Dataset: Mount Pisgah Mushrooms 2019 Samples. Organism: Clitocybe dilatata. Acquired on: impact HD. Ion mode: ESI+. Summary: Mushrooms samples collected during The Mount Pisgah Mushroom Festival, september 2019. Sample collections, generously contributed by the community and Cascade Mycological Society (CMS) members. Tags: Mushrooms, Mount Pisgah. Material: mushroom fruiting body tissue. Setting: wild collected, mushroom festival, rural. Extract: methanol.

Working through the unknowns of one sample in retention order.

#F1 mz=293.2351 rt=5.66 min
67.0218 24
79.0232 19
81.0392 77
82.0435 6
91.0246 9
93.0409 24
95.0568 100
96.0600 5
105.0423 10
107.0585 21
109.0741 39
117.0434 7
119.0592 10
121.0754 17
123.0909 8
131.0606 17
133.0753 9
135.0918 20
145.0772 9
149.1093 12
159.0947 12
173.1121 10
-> Low-mass fragments fit 135.0918 C8H11N2+.

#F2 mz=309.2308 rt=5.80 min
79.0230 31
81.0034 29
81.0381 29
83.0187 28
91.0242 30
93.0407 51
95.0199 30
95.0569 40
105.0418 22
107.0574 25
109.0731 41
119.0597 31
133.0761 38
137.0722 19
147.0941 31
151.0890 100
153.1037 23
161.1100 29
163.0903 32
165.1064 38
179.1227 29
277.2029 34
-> Precursor loses CH4O to 277.2029. Low-mass fragments fit 133.0761 C8H9N2+, 119.0597 C7H7N2+.

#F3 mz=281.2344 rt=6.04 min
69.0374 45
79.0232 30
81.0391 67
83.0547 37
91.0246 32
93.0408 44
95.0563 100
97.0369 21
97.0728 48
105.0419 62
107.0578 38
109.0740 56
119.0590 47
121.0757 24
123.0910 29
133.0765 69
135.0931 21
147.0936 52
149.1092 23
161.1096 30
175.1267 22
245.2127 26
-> Precursor loses 2 H2O to 245.2127. Low-mass fragments fit 123.0910 C7H11N2+, 121.0757 C7H9N2+.

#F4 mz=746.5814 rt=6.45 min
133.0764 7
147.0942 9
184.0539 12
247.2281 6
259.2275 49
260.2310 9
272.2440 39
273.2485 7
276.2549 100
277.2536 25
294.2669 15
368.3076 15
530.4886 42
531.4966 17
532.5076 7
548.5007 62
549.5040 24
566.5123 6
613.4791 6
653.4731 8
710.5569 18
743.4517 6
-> Precursor loses 2 H2O to 710.5569. Low-mass fragments fit 133.0764 C8H9N2+.

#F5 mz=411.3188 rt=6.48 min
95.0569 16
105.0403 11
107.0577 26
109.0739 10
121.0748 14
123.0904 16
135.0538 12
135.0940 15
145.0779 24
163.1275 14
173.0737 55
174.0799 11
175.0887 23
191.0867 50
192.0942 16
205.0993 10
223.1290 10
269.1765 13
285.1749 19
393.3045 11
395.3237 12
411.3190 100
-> No annotation.

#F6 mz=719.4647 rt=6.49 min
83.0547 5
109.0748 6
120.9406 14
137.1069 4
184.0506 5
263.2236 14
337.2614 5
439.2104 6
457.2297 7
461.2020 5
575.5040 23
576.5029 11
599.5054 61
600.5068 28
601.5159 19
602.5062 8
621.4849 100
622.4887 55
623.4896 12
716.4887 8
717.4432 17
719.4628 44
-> Tentative composition C39H69NaO8P+.

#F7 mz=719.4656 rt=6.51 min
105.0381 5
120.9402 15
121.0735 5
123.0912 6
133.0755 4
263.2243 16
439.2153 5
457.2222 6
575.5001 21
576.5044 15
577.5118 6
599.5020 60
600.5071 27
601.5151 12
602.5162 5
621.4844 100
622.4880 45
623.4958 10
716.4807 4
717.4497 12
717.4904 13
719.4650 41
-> Peaks explained: 621.4844 C39H66NaO4+, 599.5020 C37H68NaO4+. Tentative composition C39H69NaO8P+.

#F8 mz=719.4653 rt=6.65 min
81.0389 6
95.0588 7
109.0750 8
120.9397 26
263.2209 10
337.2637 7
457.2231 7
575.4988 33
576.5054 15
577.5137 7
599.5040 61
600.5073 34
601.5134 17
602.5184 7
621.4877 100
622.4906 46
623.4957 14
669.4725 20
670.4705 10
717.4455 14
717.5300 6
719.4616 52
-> Tentative composition C39H69NaO8P+.

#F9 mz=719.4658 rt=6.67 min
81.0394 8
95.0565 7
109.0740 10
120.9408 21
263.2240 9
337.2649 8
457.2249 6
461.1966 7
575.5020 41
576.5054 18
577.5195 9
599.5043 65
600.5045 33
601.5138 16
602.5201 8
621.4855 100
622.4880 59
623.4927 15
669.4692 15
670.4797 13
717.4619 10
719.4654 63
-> Fragments: 621.4855 C39H66NaO4+, 577.5195 C37H69O4+. Tentative composition C39H69NaO8P+.

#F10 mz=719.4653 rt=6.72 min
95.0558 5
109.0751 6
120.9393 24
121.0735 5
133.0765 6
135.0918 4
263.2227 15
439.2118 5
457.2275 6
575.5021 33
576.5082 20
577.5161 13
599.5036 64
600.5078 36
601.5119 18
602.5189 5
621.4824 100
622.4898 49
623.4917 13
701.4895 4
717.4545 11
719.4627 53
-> Main product ions: 621.4824 C39H66NaO4+, 599.5036 C37H68NaO4+, 577.5161 C37H69O4+, 263.2227 C14H31O4+. Tentative composition C39H69NaO8P+.

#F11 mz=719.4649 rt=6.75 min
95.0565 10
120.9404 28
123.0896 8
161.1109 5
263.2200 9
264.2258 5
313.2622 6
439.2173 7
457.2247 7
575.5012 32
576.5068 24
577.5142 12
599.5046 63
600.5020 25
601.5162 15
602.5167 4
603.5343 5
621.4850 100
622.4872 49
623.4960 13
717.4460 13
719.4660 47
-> Tentative composition C39H69NaO8P+.

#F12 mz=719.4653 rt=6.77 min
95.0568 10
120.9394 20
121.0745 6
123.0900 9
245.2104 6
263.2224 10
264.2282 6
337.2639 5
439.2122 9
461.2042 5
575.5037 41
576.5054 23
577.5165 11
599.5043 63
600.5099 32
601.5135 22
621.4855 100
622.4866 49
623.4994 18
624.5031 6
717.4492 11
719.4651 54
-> Fragments: 623.4994 C39H68NaO4+, 621.4855 C39H66NaO4+, 599.5043 C37H68NaO4+, 577.5165 C37H69O4+. Tentative composition C39H69NaO8P+.

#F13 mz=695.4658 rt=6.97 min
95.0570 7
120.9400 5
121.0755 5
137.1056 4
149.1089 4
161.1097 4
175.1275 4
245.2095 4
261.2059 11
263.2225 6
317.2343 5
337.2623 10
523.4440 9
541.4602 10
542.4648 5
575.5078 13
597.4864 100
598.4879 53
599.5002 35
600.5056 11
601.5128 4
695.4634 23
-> Tentative composition C39H68O8P+.

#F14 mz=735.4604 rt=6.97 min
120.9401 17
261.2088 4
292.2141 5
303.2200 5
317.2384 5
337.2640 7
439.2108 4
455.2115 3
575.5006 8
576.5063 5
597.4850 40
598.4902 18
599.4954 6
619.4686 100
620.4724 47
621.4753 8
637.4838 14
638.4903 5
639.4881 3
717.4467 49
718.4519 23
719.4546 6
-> Tentative composition C39H69NaO9P+. This scan alone may not settle the call.

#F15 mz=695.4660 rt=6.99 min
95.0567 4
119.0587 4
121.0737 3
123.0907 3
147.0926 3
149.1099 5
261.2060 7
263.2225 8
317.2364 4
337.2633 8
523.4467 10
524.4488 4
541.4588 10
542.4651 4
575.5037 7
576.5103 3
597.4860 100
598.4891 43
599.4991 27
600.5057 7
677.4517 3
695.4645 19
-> Tentative composition C39H68O8P+.

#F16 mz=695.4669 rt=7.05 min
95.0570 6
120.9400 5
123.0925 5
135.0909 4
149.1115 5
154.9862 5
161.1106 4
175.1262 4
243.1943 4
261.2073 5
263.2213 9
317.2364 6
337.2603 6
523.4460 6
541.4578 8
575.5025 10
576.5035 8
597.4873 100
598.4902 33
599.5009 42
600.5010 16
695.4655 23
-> Fragments: 599.5009 C39H67O4+, 597.4873 C39H65O4+, 575.5025 C37H67O4+, 263.2213 C14H31O4+, 261.2073 C14H29O4+, 243.1943 C14H27O3+. Tentative composition C39H68O8P+.

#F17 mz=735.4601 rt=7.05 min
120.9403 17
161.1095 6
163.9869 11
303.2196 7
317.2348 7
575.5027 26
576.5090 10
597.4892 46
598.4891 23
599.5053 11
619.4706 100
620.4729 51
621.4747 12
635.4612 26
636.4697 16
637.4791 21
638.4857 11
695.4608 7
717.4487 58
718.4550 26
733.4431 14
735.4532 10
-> Tentative composition C39H69NaO9P+. This scan alone may not settle the call.

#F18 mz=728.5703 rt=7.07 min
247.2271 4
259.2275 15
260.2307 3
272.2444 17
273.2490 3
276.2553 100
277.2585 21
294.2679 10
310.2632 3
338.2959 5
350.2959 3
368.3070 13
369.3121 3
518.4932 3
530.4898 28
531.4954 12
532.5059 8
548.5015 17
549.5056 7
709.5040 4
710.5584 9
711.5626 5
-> Tentative composition C41H78NO9+. This scan alone may not settle the call.

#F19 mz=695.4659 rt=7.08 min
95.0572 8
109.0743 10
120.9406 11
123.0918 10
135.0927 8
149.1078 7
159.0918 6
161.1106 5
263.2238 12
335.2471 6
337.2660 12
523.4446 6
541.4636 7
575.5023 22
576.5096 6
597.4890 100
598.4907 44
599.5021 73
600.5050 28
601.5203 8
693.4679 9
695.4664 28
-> The ion is C37H69NaO8P+. This scan alone may not settle the call.

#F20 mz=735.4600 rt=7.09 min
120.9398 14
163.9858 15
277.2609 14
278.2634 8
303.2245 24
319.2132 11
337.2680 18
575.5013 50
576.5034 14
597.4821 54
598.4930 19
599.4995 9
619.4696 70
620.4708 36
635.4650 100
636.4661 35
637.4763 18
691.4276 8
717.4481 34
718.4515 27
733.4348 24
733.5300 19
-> Precursor loses H2O to 717.4481.

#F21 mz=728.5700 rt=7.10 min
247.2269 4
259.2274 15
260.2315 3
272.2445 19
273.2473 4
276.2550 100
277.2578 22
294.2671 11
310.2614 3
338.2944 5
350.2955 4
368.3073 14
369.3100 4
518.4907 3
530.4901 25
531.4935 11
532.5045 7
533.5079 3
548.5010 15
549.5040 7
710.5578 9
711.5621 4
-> Tentative composition C41H78NO9+. This scan alone may not settle the call.

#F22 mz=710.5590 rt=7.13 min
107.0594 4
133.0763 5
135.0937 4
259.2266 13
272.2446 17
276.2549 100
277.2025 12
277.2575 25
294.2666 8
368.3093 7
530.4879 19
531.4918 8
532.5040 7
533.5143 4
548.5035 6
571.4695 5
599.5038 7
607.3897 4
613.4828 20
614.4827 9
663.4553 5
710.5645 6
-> Tentative composition C41H76NO8+. This scan alone may not settle the call.
